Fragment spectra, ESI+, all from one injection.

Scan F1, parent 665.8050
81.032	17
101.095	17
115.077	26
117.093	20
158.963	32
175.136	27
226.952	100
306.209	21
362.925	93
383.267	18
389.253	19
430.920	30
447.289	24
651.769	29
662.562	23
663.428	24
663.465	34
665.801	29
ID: Reads as inorganic or metal-containing ion. This scan alone may not settle the call. (p = 0.78). Retention 10.0 min.

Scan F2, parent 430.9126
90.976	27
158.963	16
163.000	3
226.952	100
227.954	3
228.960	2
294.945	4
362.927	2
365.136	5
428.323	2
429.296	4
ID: Reads as inorganic or metal-containing ion. (p = 0.80). Retention 9.8 min.

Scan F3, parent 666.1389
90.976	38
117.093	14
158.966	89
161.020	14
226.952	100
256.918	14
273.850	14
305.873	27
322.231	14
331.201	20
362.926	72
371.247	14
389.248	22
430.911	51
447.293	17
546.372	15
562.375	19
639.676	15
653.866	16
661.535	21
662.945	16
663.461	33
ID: Reads as inorganic or metal-containing ion. (p = 0.65). Retention 9.9 min.

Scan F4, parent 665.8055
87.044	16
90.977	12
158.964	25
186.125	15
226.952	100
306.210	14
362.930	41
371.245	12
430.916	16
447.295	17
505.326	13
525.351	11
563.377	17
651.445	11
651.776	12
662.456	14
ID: Reads as inorganic or metal-containing ion. This scan alone may not settle the call. (p = 0.78). Retention 10.0 min.

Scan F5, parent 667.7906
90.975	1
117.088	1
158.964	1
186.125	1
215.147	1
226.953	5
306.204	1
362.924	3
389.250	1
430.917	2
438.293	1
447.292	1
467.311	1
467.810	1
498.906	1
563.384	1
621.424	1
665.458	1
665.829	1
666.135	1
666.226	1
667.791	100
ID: Reads as inorganic or metal-containing ion. This scan alone may not settle the call. (p = 0.78). Retention 10.0 min.

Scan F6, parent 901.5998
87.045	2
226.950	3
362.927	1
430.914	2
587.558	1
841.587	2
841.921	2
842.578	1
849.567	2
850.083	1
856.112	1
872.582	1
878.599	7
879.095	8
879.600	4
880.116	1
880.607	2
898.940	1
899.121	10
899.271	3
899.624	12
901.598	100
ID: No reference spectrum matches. No formula scored well. Low-mass fragments fit 87.045 C4H7O2+. Retention 9.5 min.

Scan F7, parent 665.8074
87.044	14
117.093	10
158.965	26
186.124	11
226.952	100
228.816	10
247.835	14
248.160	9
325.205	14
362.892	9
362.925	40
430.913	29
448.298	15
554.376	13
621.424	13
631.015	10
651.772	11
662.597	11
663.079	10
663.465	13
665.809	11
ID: Reads as inorganic or metal-containing ion. This scan alone may not settle the call. (p = 0.76). Retention 10.0 min.

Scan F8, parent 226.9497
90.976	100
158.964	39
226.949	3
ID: Reads as inorganic or metal-containing ion. (p = 0.65). Retention 9.9 min.

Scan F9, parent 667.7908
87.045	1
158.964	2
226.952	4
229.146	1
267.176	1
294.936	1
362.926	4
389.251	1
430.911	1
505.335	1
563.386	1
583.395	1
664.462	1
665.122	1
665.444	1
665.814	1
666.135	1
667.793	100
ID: Reads as inorganic or metal-containing ion. This scan alone may not settle the call. (p = 0.78). Retention 10.0 min.

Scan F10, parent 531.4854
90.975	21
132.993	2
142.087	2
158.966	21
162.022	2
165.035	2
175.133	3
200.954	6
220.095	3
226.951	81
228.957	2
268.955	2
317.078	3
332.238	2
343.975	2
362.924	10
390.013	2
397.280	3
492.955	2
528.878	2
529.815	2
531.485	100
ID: Ion formula C32H64N2NaO2+; adduct and structure open. This ion alone may not settle the call. Some main peaks are unassigned, so the spectrum may be mixed. Retention 9.7 min.

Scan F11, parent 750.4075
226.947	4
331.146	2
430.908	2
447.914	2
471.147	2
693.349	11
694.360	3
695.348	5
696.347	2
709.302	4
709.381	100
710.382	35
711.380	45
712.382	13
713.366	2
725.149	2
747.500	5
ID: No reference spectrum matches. Ranked ion formulas (unconfirmed): C39H60NO13+, score 0.17. Retention 9.8 min.

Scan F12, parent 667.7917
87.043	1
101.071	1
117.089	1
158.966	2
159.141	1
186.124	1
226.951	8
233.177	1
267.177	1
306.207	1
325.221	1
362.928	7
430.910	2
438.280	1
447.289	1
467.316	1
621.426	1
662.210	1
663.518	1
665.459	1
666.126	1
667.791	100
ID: Reads as inorganic or metal-containing ion. This scan alone may not settle the call. (p = 0.78). Retention 10.0 min.

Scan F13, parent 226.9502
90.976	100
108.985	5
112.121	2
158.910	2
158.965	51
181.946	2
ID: Reads as salt cluster ion (C3HO4F3Na3+). This scan alone may not settle the call. (p = 0.95). Retention 9.5 min.

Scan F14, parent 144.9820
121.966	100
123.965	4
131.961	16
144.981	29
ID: Reads as inorganic or metal-containing ion. (p = 0.80). Retention 9.7 min.

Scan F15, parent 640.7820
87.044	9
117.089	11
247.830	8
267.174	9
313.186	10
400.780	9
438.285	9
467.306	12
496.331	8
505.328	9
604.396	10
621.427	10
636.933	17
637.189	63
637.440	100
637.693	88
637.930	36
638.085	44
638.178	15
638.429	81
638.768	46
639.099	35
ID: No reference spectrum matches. No formula scored well. Low-mass fragments fit 87.044 C4H7O2+. Retention 9.7 min.

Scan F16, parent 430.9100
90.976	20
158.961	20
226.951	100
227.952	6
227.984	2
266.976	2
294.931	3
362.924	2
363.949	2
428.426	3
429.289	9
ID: Reads as inorganic or metal-containing ion. (p = 0.80). Retention 9.8 min.

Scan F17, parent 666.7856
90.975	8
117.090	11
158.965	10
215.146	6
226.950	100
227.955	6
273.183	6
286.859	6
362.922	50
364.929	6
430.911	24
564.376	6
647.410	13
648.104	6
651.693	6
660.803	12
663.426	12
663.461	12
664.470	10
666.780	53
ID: Reads as inorganic or metal-containing ion. This scan alone may not settle the call. (p = 0.76). Retention 9.9 min.

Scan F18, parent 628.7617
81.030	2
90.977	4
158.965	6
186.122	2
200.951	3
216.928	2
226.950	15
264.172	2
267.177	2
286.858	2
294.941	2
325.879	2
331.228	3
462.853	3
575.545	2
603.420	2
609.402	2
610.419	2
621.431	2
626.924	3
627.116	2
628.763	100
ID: Reads as inorganic or metal-containing ion. This scan alone may not settle the call. (p = 0.78). Retention 9.5 min.

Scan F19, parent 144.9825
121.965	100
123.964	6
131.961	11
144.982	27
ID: Reads as inorganic or metal-containing ion. (p = 0.80). Retention 9.5 min.

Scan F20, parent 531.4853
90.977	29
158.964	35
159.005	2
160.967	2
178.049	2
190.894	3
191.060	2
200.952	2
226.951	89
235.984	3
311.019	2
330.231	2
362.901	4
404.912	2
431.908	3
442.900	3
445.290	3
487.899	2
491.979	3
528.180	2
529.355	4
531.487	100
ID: Ion formula C32H64N2NaO2+; adduct and structure open. This ion alone may not settle the call. Some main peaks are unassigned, so the spectrum may be mixed. Retention 9.7 min.

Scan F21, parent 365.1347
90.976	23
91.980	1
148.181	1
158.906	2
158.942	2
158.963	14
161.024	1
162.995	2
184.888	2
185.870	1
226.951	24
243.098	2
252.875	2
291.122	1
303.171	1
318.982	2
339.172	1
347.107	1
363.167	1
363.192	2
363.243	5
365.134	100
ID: Ion formula probably C20H22NaO5+. This scan alone may not settle the call. Retention 9.6 min.

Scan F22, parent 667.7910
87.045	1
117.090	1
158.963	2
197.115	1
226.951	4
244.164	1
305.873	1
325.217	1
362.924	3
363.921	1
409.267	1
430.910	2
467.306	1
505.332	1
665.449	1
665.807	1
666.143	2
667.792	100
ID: Reads as inorganic or metal-containing ion. This scan alone may not settle the call. (p = 0.78). Retention 10.0 min.

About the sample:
Organism: Homo sapiens
MS platform: maXis
Sample: material: feces
Study: Danone fermentation study
Tags: fecal, fermentation, fermented foods
